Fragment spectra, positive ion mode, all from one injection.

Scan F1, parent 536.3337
86.0978 (573, C5H12N+), 98.9860 (58, H4O4P+), 104.1086 (308, C5H14NO+), 125.0011 (487, C2H6O4P+), 184.0744 (999, C5H15NO4P+), 185.0782 (80), 536.3370 (90, C26H51NO8P+ precursor)
ID: C26H51NO8P+; most likely C26H50NO8P as [M+H]+. No structure assigned. Class: Glycerophospholipids. (p = 0.99). Retention time: 3.1 min.

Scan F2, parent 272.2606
81.0738 (73), 83.0850 (98, C6H11+), 115.0415 (55), 166.0287 (55), 187.1037 (69), 196.0405 (55), 226.2560 (999, C15H32N+ (CH2O2 lost)), 227.2573 (380), 245.0343 (63), 272.2643 (200, C16H34NO2+ precursor)
ID: The ion is C16H34NO2+. This scan alone may not settle the call. (p = 0.98). Retention time: 3.1 min.

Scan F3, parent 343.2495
79.0559 (457, C6H7+), 81.0723 (999, C6H9+), 83.0492 (670, C5H7O+), 83.0879 (393, C6H11+), 105.0738 (389), 109.1024 (742, C8H13+), 131.0906 (381), 139.1115 (381, C9H15O+), 157.1266 (409), 293.2157 (554, C18H29O3+ (CH6O2 lost))
ID: Best ion formula, uncertain: C19H35O5+. (p = 0.53). Retention time: 3.2 min.
Chance of each structure for C19H34O5 [M+H]+: CCC1C(O)CC(O)C1C=CC(O)CCCCCCCC(=O)OC, p=0.07; 13-Hydroxy-9-methoxy-10-oxo-11-octadecenoic acid, CCCCCC(O)C=CC(=O)C(CCCCCCCC(=O)O)OC, p=0.03; none of these, p=0.90

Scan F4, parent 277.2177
79.0558 (999, C6H7+), 81.0724 (544, C6H9+), 91.0544 (723, C7H7+), 93.0690 (366, C7H9+), 105.0478 (625), 109.1029 (217, C8H13+), 115.0582 (221), 119.0878 (272, C9H11+), 133.1043 (315, C10H13+), 138.1006 (213)
ID: Best ion formula, uncertain: C18H29O2+. (p = 0.84). Retention time: 3.2 min.

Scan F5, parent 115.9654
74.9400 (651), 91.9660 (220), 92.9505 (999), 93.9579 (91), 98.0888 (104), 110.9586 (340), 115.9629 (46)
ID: Reads as inorganic or metal-containing ion. (p = 0.80). Retention time: 3.2 min.

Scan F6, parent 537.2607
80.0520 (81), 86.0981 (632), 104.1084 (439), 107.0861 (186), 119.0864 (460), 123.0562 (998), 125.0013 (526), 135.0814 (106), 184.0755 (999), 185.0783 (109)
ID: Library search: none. No formula scored well. Fragments with one fitting formula: 104.1084 C5H14NO+, 86.0981 C5H12N+, 80.0520 C5H6N+. Possible markers: 104.1084 (choline). Retention time: 3.2 min.

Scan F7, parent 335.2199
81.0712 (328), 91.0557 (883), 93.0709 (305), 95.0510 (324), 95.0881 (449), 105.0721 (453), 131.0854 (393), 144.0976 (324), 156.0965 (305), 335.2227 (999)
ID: Best ion formula, uncertain: C20H31O4+. Retention time: 3.2 min.

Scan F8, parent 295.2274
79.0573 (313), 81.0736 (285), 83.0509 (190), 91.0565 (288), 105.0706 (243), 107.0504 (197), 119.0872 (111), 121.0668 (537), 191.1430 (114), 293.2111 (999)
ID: C18H31O3+; most likely C18H30O3 as [M+H]+. No structure assigned. Retention time: 3.3 min.

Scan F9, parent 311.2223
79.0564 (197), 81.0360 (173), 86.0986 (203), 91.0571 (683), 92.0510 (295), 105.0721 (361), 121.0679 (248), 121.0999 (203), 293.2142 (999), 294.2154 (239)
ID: Best ion formula, uncertain: C18H31O4+. Retention time: 3.3 min.

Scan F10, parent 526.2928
79.0580 (289), 86.0966 (567, C5H12N+), 91.0548 (328, C7H7+), 98.9853 (248, H4O4P+), 104.1071 (416, C5H14NO+), 125.0005 (630, C2H6O4P+), 184.0737 (999, C5H15NO4P+), 185.0796 (258), 186.0772 (339, C8H12NO4+), 385.2799 (290, C25H37O3+)
ID: Best ion formula, uncertain: C27H45NO7P+. (p = 0.52). Retention time: 3.3 min.

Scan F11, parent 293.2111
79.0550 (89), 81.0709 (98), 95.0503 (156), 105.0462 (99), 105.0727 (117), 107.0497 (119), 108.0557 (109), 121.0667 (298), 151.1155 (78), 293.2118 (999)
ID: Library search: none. No formula scored well. Retention time: 3.4 min.

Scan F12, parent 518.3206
86.0978 (558, C5H12N+), 98.9861 (63), 104.1085 (336, C5H14NO+), 125.0014 (506), 184.0747 (999), 459.2491 (49, C21H41NaO7P+ (C3H9N lost))
ID: Best ion formula, uncertain: C24H50NNaO7P+. This scan alone may not settle the call. (p = 0.70). Retention time: 3.5 min.

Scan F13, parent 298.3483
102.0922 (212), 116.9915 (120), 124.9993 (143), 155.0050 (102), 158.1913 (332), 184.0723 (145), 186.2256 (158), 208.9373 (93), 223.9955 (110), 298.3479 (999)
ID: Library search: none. No formula scored well. Fragments with one fitting formula: 158.1913 C10H24N+. Retention time: 3.5 min.

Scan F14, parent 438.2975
79.0554 (81, C6H7+), 81.0692 (77, C6H9+), 86.0977 (79, C5H12N+), 98.9861 (233, H4O4P+), 104.1065 (117, C5H14NO+), 155.0118 (103, C3H8O5P+), 266.2849 (999, C18H36N+), 267.2898 (207), 284.2961 (186, C18H38NO+), 438.2990 (179, C21H45NO6P+ precursor)
ID: Likely the lipid LPE O-16:1 (C21H44NO6P, [M+H]+). (p = 0.83). Retention time: 3.5 min.

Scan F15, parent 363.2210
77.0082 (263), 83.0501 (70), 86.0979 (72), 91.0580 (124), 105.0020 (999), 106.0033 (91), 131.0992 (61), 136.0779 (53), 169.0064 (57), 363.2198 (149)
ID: Best ion formula, uncertain: C21H31O5+. This scan alone may not settle the call. Much of the strong signal is not assigned to this ion. Retention time: 3.5 min.

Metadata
Source: Mus musculus
Instrument: maXis
Sample: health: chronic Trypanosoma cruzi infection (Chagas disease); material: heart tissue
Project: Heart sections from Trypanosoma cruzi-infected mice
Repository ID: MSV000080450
